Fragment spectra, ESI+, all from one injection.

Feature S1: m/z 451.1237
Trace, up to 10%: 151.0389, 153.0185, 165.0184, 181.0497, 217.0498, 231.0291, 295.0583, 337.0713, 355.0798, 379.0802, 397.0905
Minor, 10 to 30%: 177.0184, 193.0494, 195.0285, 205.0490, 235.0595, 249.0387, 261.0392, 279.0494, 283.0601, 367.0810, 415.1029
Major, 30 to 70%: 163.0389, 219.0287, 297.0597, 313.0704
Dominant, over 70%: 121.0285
[M+H]+ of C21H22O11; best candidate, uncertain: 6C-glucosyl-2-hydroxynaringenin, O=C(CC(=O)c1c(O)cc(O)c(C2OC(CO)C(O)C(O)C2O)c1O)c1ccc(O)cc1. It comes off at 4.1 min.
Peak formulas, by exact mass: m/z 121.0285 C7H5O2+ | m/z 151.0389 C8H7O3+ | m/z 153.0185 C7H5O4+ | m/z 163.0389 C9H7O3+ | m/z 165.0184 C8H5O4+ | m/z 177.0184 C9H5O4+ | m/z 181.0497 C9H9O4+ | m/z 193.0494 C10H9O4+ | m/z 195.0285 C9H7O5+ | m/z 205.0490 C11H9O4+ | m/z 217.0498 C12H9O4+ | m/z 219.0287 C11H7O5+ | m/z 231.0291 C12H7O5+ | m/z 235.0595 C12H11O5+ | m/z 249.0387 C12H9O6+ | m/z 261.0392 C13H9O6+ | m/z 279.0494 C13H11O7+ | m/z 283.0601 C16H11O5+ | m/z 297.0597 C13H13O8+ | m/z 313.0704 C17H13O6+ | m/z 337.0713 C19H13O6+ | m/z 367.0810 C20H15O7+ (loss of CH8O4) | m/z 415.1029 C21H19O9+ (loss of 2 H2O)
Chance of each structure for C21H22O11 [M+H]+: 0.56 6C-glucosyl-2-hydroxynaringenin, O=C(CC(=O)c1c(O)cc(O)c(C2OC(CO)C(O)C(O)C2O)c1O)c1ccc(O)cc1 | 0.05 O=C1CC(O)(c2ccc(O)cc2)Oc2c1c(O)cc(O)c2C1OC(CO)C(O)C(O)C1O | 0.39 not listed

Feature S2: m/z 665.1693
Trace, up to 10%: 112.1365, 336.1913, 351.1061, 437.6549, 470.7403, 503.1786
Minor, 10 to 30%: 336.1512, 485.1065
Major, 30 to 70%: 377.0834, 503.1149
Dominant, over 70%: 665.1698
Best ion formula, uncertain: C28H34NaO17+. It comes off at 4.1 min.
Peak formulas, by exact mass: m/z 336.1512 C25H20O+• | m/z 351.1061 C15H20NaO8+ | m/z 377.0834 C16H18NaO9+ | m/z 485.1065 C22H22NaO11+ | m/z 503.1149 C22H24NaO12+ | m/z 665.1698 precursor

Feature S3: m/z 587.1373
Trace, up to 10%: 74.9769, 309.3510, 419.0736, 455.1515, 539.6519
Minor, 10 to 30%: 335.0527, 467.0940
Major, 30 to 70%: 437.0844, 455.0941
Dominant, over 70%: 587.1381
[M+Na]+ of C26H28O14; probably Isovitexin 2''-O-arabinoside, O=c1cc(-c2ccc(O)cc2)oc2cc(O)c(C3OC(CO)C(O)C(O)C3OC3OCC(O)C(O)C3O)c(O)c12 or a near isomer. It comes off at 4.3 min.
Peak formulas, by exact mass: m/z 335.0527 C17H12NaO6+ | m/z 419.0736 C21H16NaO8+ | m/z 437.0844 C21H18NaO9+ | m/z 455.0941 C21H20NaO10+ | m/z 467.0940 C22H20NaO10+ | m/z 587.1381 precursor
Chance of each structure for C26H28O14 [M+Na]+: 0.06 Isovitexin 2''-O-arabinoside, O=c1cc(-c2ccc(O)cc2)oc2cc(O)c(C3OC(CO)C(O)C(O)C3OC3OCC(O)C(O)C3O)c(O)c12 | 0.05 O=c1cc(-c2ccc(O)cc2)oc2c(C3OC(CO)C(O)C(O)C3OC3OC(CO)C(O)C3O)c(O)cc(O)c12 | 0.89 not listed

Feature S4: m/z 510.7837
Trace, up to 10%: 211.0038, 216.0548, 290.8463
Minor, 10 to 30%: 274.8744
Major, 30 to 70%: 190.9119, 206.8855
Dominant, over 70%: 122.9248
Reads as inorganic or metal-containing ion. It comes off at 1.9 min.

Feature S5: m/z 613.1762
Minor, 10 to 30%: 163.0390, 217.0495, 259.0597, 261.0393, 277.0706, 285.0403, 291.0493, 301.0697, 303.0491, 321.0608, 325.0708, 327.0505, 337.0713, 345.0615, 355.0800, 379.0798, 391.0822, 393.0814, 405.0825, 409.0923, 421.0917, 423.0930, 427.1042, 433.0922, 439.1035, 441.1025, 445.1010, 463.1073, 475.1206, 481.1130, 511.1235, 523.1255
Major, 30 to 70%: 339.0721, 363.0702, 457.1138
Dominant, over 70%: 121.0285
Tentatively O=C(CC(=O)c1c(O)c(C2OC(CO)C(O)C(O)C2O)c(O)c(C2OC(CO)C(O)C(O)C2O)c1O)c1ccc(O)cc1 or a related isomer (C27H32O16, [M+H]+). It comes off at 3.6 min.
Peak formulas, by exact mass: m/z 121.0285 C7H5O2+ | m/z 163.0390 C9H7O3+ | m/z 217.0495 C12H9O4+ | m/z 259.0597 C14H11O5+ | m/z 261.0393 C13H9O6+ | m/z 277.0706 C14H13O6+ | m/z 285.0403 C15H9O6+ | m/z 291.0493 C14H11O7+ | m/z 303.0491 C15H11O7+ | m/z 321.0608 C15H13O8+ | m/z 325.0708 C18H13O6+ | m/z 327.0505 C17H11O7+ | m/z 337.0713 C19H13O6+ | m/z 339.0721 C15H15O9+ | m/z 345.0615 C17H13O8+ | m/z 363.0702 C17H15O9+ | m/z 393.0814 C18H17O10+ | m/z 405.0825 C19H17O10+ | m/z 423.0930 C19H19O11+ | m/z 433.0922 C24H17O8+ | m/z 441.1025 C19H21O12+ | m/z 463.1073 C18H23O14+ | m/z 481.1130 C25H21O10+ | m/z 511.1235 C26H23O11+ | m/z 523.1255 C27H23O11+ (loss of H10O5)
Chance of each structure for C27H32O16 [M+H]+: 0.41 O=C(CC(=O)c1c(O)c(C2OC(CO)C(O)C(O)C2O)c(O)c(C2OC(CO)C(O)C(O)C2O)c1O)c1ccc(O)cc1 | 0.14 O=C1CC(O)(c2ccc(O)cc2)Oc2c1c(O)c(C1OC(CO)C(O)C(O)C1O)c(O)c2C1OC(CO)C(O)C(O)C1O | 0.45 not listed

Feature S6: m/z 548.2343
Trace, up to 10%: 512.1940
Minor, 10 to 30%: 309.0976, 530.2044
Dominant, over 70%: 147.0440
Best ion formula, uncertain: C24H38NO13+. Another ion of the same compound would help confirm this. It comes off at 4.1 min.
Peak formulas, by exact mass: m/z 147.0440 C9H7O2+ | m/z 309.0976 C15H17O7+

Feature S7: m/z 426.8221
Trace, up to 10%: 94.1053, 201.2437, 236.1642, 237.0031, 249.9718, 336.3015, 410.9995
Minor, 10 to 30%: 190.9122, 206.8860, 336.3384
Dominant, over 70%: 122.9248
Reads as inorganic or metal-containing ion. It comes off at 1.9 min.

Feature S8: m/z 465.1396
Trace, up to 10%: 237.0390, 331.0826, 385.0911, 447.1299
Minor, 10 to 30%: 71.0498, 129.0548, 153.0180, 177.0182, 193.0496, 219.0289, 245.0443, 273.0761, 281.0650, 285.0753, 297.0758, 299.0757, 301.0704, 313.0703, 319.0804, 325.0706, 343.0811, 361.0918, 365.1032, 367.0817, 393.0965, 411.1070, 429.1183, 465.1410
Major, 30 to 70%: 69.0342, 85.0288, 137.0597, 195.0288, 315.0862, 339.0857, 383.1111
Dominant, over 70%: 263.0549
Tentatively COc1cc(C2Oc3cc(O)cc(O)c3C(=O)C2OC2OC(C)C(O)C(O)C2O)ccc1O or a related isomer (C22H24O11, [M+H]+). Likely class: Flavonoids. It comes off at 4.0 min.
Peak formulas, by exact mass: m/z 69.0342 C4H5O+ | m/z 71.0498 C4H7O+ | m/z 85.0288 C4H5O2+ | m/z 129.0548 C6H9O3+ | m/z 137.0597 C8H9O2+ | m/z 153.0180 C7H5O4+ | m/z 177.0182 C9H5O4+ | m/z 193.0496 C10H9O4+ | m/z 195.0288 C9H7O5+ | m/z 219.0289 C11H7O5+ | m/z 237.0390 C11H9O6+ | m/z 245.0443 C13H9O5+ | m/z 263.0549 C13H11O6+ | m/z 273.0761 C15H13O5+ | m/z 281.0650 C13H13O7+ | m/z 285.0753 C16H13O5+ | m/z 297.0758 C17H13O5+ | m/z 299.0757 C13H15O8+ | m/z 301.0704 C16H13O6+ | m/z 313.0703 C17H13O6+ | m/z 315.0862 C17H15O6+ | m/z 319.0804 C16H15O7+ | m/z 331.0826 C17H15O7+ | m/z 339.0857 C19H15O6+ | m/z 343.0811 C18H15O7+ | m/z 361.0918 C18H17O8+ | m/z 365.1032 C21H17O6+ | m/z 367.0817 C20H15O7+ (loss of C2H10O4) | m/z 385.0911 C20H17O8+ (loss of C2H8O3) | m/z 393.0965 C22H17O7+ (loss of H8O4) | m/z 411.1070 C22H19O8+ (loss of 3 H2O) | m/z 429.1183 C22H21O9+ (loss of 2 H2O) | m/z 447.1299 C22H23O10+ (loss of H2O) | m/z 465.1410 precursor

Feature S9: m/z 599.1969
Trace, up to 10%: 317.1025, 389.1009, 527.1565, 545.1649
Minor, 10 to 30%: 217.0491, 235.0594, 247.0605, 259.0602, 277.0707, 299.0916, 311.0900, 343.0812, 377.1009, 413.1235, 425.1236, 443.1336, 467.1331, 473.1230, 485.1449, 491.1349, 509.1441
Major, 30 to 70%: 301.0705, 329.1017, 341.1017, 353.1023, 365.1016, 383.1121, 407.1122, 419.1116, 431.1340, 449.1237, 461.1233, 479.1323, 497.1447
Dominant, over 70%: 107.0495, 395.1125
[M+H]+ of C27H34O15; best candidate, uncertain: Phloretin + C-Hex, C-Hex, O=C(CCc1ccc(O)cc1)c1c(O)c(C2OC(CO)C(O)C(O)C2O)c(O)c(C2OC(CO)C(O)C(O)C2O)c1O. Likely class: Linear 1,3-diarylpropanoids. It comes off at 4.5 min.
Peak formulas, by exact mass: m/z 107.0495 C7H7O+ | m/z 217.0491 C12H9O4+ | m/z 235.0594 C12H11O5+ | m/z 247.0605 C13H11O5+ | m/z 259.0602 C14H11O5+ | m/z 277.0707 C14H13O6+ | m/z 299.0916 C17H15O5+ | m/z 301.0705 C16H13O6+ | m/z 317.1025 C17H17O6+ | m/z 329.1017 C18H17O6+ | m/z 341.1017 C19H17O6+ | m/z 343.0812 C18H15O7+ | m/z 419.1116 C24H19O7+ | m/z 431.1340 C22H23O9+ | m/z 449.1237 C25H21O8+ | m/z 467.1331 C25H23O9+ | m/z 485.1449 C25H25O10+ | m/z 497.1447 C26H25O10+ | m/z 509.1441 C27H25O10+ (loss of H10O5) | m/z 527.1565 C27H27O11+ (loss of H8O4) | m/z 545.1649 C27H29O12+ (loss of 3 H2O)
Chance of each structure for C27H34O15 [M+H]+: 0.52 Phloretin + C-Hex, C-Hex, O=C(CCc1ccc(O)cc1)c1c(O)c(C2OC(CO)C(O)C(O)C2O)c(O)c(C2OC(CO)C(O)C(O)C2O)c1O | 0.03 O=C(CCc1cc(C2OC(CO)C(O)C(O)C2O)c(O)c(C2OC(CO)C(O)C(O)C2O)c1)c1c(O)cc(O)cc1O | 0.45 not listed

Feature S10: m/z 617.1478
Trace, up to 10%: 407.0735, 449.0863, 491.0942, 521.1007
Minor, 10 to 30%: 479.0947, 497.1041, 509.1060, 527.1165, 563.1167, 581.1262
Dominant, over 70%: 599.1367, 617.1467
[M+Na]+ of C27H30O15, probably Vicenin 2, O=c1cc(-c2ccc(O)cc2)oc2c(C3OC(CO)C(O)C(O)C3O)c(O)c(C3OC(CO)C(O)C(O)C3O)c(O)c12. Likely class: Flavonoids. It comes off at 3.9 min.
Peak formulas, by exact mass: m/z 407.0735 C20H16NaO8+ | m/z 449.0863 C24H17O9+ | m/z 479.0947 C23H20NaO10+ | m/z 497.1041 C23H22NaO11+ | m/z 509.1060 C24H22NaO11+ | m/z 527.1165 C24H24NaO12+ (loss of C3H6O3) | m/z 599.1367 C27H28NaO14+ (loss of H2O) | m/z 617.1467 precursor
Chance of each structure for C27H30O15 [M+Na]+: 0.83 Vicenin 2, O=c1cc(-c2ccc(O)cc2)oc2c(C3OC(CO)C(O)C(O)C3O)c(O)c(C3OC(CO)C(O)C(O)C3O)c(O)c12 | 0.04 O=c1c(-c2ccc(O)cc2)coc2c(C3OC(CO)C(O)C(O)C3O)c(O)c(C3OC(CO)C(O)C(O)C3O)c(O)c12 | 0.13 not listed

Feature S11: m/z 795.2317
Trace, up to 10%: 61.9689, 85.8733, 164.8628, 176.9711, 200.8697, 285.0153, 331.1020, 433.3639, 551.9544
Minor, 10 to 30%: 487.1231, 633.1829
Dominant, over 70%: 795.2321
Best ion formula, uncertain: C34H44NaO20+. Another ion of the same compound would help confirm this. It comes off at 4.2 min.
Peak formulas, by exact mass: m/z 331.1020 C14H19O9+ | m/z 633.1829 C30H33O15+ | m/z 795.2321 precursor

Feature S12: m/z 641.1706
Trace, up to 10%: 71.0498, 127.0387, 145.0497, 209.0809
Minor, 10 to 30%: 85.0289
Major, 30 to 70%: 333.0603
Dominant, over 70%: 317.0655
[M+H]+ of C28H32O17; probably RH-Mpap, COc1cc(O)c2c(=O)c(OC3OC(CO)C(O)C(O)C3OC3OC(CO)C(O)C(O)C3O)c(-c3ccc(O)c(O)c3)oc2c1 or a near isomer. Likely class: Flavonoids. It comes off at 4.2 min.
Peak formulas, by exact mass: m/z 71.0498 C4H7O+ | m/z 85.0289 C4H5O2+ | m/z 127.0387 C6H7O3+ | m/z 145.0497 C6H9O4+ | m/z 209.0809 C11H13O4+ | m/z 317.0655 C16H13O7+ | m/z 333.0603 C16H13O8+

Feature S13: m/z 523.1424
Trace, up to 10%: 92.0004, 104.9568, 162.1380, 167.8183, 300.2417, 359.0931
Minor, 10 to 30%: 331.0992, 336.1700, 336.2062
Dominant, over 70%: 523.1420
The ion is C22H28NaO13+. A better scan would help confirm this. It comes off at 3.7 min.

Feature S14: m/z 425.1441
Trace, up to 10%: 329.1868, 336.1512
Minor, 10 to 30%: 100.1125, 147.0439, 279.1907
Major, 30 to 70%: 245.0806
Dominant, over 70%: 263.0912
Best ion formula, uncertain: C20H25O10+. Another ion of the same compound would help confirm this. It comes off at 4.0 min.
Peak formulas, by exact mass: m/z 147.0439 C9H7O2+ | m/z 245.0806 C14H13O4+ | m/z 263.0912 C14H15O5+

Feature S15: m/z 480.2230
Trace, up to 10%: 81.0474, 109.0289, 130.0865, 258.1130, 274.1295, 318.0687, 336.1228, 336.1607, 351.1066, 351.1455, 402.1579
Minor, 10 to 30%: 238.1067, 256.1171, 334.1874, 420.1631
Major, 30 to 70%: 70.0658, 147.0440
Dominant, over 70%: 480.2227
Best ion formula, uncertain: C24H34NO9+. It comes off at 4.3 min.
Peak formulas, by exact mass: m/z 70.0658 C4H8N+ | m/z 109.0289 C6H5O2+ | m/z 130.0865 C6H12NO2+ | m/z 147.0440 C9H7O2+ | m/z 238.1067 C12H16NO4+ | m/z 258.1130 C15H16NO3+ | m/z 274.1295 C12H20NO6+ | m/z 334.1874 C15H28NO7+ | m/z 336.1607 C21H22NO3+ | m/z 351.1066 C17H19O8+ | m/z 480.2227 precursor

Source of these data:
Sample origin: Citrus hystrix
Instrument: Orbitrap Fusion
Sample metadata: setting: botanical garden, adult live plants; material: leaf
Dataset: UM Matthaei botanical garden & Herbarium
